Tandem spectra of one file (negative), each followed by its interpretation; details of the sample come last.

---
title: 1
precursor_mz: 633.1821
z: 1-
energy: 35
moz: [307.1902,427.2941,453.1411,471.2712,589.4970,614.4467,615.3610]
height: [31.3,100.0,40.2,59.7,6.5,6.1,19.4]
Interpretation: Tentative composition C30H33O15-. Some main peaks are unassigned, so the spectrum may be mixed. Observed at 2834 s.

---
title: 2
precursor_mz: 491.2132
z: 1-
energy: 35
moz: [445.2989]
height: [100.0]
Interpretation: Tentative composition C22H35O12-. This scan alone may not settle the call. Some main peaks are unassigned, so the spectrum may be mixed. Observed at 2839 s.

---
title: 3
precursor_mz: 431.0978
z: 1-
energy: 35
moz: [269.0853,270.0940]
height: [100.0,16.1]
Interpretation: Tentative composition C21H19O10-. This scan alone may not settle the call. Observed at 2841 s.

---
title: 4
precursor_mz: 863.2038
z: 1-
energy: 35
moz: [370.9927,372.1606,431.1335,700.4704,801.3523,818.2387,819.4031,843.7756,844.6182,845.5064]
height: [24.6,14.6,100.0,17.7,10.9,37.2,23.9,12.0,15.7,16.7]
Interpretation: Tentative composition C42H39O20-. Some main peaks are unassigned, so the spectrum may be mixed. Observed at 2843 s.

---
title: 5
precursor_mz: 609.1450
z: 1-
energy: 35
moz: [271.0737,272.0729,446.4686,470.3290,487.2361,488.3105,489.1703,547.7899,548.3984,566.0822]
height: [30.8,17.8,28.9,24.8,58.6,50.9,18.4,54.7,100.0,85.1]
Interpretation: Tentative composition C27H29O16-. Some main peaks are unassigned, so the spectrum may be mixed. Observed at 2844 s.

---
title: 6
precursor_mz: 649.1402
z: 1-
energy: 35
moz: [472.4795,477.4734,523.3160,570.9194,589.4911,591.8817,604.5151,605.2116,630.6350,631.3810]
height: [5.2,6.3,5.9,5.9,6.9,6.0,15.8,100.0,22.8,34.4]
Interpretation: Tentative composition C29H29O17-. This scan alone may not settle the call. Some main peaks are unassigned, so the spectrum may be mixed. Observed at 2845 s.

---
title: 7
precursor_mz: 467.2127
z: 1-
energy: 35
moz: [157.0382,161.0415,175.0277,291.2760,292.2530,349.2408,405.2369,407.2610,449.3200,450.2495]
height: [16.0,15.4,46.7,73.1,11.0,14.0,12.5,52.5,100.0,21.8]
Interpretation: Tentative composition C20H35O12-. Some main peaks are unassigned, so the spectrum may be mixed. Observed at 2850 s.

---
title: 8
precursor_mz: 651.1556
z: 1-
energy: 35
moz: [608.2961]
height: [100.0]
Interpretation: Ion formula C29H31O17-; adduct and structure open. Another ion of the same compound would help confirm this. Some main peaks are unassigned, so the spectrum may be mixed. Observed at 2852 s.

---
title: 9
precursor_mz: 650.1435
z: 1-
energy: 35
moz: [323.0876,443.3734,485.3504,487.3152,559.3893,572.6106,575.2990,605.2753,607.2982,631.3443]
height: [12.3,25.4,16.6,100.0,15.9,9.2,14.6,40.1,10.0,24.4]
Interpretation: Tentative composition C29H29O17-. The selected precursor is its M+1 isotope peak. Observed at 2859 s.

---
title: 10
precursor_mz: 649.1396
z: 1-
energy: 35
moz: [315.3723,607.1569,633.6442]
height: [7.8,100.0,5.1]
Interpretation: Tentative composition C29H29O17-. This scan alone may not settle the call. Some main peaks are unassigned, so the spectrum may be mixed. Observed at 2872 s.

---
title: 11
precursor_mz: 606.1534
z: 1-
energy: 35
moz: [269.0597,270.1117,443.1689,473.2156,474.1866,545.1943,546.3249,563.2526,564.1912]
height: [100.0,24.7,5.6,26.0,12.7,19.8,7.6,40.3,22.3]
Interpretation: C28H29O15-; most likely C28H30O15 as [M-H]-. No structure assigned. The selected precursor is its M+1 isotope peak. Observed at 2872 s.

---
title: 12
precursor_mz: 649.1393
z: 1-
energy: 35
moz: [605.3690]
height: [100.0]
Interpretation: Tentative composition C29H29O17-. Another ion of the same compound would help confirm this. Some main peaks are unassigned, so the spectrum may be mixed. Observed at 2880 s.

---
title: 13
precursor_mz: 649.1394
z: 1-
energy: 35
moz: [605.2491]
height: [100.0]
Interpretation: Tentative composition C29H29O17-. Another ion of the same compound would help confirm this. Some main peaks are unassigned, so the spectrum may be mixed. Observed at 2882 s.

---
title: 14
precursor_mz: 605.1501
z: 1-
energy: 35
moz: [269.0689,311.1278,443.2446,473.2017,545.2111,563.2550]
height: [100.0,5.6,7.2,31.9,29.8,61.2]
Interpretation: Tentative composition C28H29O15-. Some main peaks are unassigned, so the spectrum may be mixed. Observed at 2884 s.

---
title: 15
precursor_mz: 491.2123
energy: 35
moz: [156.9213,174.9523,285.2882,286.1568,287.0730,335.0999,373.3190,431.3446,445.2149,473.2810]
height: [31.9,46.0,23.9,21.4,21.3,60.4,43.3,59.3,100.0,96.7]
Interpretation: Tentative composition C22H35O12-. Some main peaks are unassigned, so the spectrum may be mixed. Observed at 2891 s.

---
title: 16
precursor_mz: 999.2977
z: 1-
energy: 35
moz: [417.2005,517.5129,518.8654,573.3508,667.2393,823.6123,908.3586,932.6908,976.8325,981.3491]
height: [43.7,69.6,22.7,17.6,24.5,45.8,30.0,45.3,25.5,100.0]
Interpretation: Tentative composition C44H55O26-. This scan alone may not settle the call. Some main peaks are unassigned, so the spectrum may be mixed. Observed at 2894 s.

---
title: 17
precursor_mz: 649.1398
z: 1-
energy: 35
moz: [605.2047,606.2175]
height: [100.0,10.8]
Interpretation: Tentative composition C29H29O17-. This scan alone may not settle the call. Some main peaks are unassigned, so the spectrum may be mixed. Observed at 2897 s.

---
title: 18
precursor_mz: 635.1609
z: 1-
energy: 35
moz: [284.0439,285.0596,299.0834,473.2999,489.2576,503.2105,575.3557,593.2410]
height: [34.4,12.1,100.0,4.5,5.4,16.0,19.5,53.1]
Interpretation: Tentative composition C29H31O16-. This scan alone may not settle the call. Some main peaks are unassigned, so the spectrum may be mixed. Observed at 2907 s.

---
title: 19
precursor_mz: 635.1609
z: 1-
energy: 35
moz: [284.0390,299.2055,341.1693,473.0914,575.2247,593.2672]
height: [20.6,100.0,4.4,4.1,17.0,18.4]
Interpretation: Tentative composition C29H31O16-. This scan alone may not settle the call. Some main peaks are unassigned, so the spectrum may be mixed. Observed at 2938 s.

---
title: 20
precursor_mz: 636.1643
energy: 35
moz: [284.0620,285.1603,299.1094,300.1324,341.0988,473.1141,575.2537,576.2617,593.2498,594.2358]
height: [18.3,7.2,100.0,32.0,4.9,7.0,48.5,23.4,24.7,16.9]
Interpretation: Tentative composition C29H31O16-. The selected precursor is its M+1 isotope peak. Observed at 2948 s.

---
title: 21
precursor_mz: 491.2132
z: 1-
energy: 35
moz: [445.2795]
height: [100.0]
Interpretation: Tentative composition C22H35O12-. This scan alone may not settle the call. Some main peaks are unassigned, so the spectrum may be mixed. Observed at 2955 s.

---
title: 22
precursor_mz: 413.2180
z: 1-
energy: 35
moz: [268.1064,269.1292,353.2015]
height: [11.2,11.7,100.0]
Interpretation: Tentative composition C21H33O8-. Some main peaks are unassigned, so the spectrum may be mixed. Observed at 2967 s.

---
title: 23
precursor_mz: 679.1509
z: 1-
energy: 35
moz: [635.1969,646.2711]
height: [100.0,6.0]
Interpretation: Ion formula C30H31O18-; adduct and structure open. This scan alone may not settle the call. Some main peaks are unassigned, so the spectrum may be mixed. Observed at 2968 s.

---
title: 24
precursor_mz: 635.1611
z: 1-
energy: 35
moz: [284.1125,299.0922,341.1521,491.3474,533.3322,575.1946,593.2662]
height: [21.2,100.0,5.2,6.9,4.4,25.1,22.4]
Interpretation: Tentative composition C29H31O16-. Observed at 2975 s.
Fragment ions: 299.0922 = C17H15O5-

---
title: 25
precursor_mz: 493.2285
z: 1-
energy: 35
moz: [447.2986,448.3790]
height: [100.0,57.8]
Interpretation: Tentative composition C22H37O12-. Another ion of the same compound would help confirm this. Some main peaks are unassigned, so the spectrum may be mixed. Observed at 2976 s.

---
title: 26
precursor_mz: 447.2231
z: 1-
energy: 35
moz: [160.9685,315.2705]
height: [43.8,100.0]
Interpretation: Tentative composition C21H35O10-. This scan alone may not settle the call. Some main peaks are unassigned, so the spectrum may be mixed. Observed at 2978 s.

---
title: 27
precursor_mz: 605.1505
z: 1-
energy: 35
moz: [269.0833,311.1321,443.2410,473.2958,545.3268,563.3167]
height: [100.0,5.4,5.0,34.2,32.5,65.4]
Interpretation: Ion formula C28H29O15-; adduct and structure open. This scan alone may not settle the call. Some main peaks are unassigned, so the spectrum may be mixed. Observed at 2995 s.

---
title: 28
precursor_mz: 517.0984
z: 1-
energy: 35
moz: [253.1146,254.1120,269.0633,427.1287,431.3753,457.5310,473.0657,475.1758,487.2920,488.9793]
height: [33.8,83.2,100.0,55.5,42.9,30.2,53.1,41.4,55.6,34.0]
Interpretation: Tentative composition C24H21O13-. Another ion of the same compound would help confirm this. Some main peaks are unassigned, so the spectrum may be mixed. Observed at 2996 s.

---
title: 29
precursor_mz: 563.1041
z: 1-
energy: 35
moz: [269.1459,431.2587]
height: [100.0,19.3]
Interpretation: Tentative composition C25H23O15-. This scan alone may not settle the call. Some main peaks are unassigned, so the spectrum may be mixed. Observed at 2999 s.

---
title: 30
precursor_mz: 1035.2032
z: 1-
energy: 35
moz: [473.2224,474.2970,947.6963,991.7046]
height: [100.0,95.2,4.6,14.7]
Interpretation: Tentative composition C48H43O26-. Observed at 3000 s.

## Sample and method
Listed for the study as a whole: Petroselinum crispum, blank sample
MS platform: LTQ-FT (Thermo Fisher Scientific)
Sample: organism: Petroselinum crispum; tissue: shoot; treatment: cultivation shelf grown, 34S labeled; cultivar: Paramount
Data set: LC-MS analysis of parsley
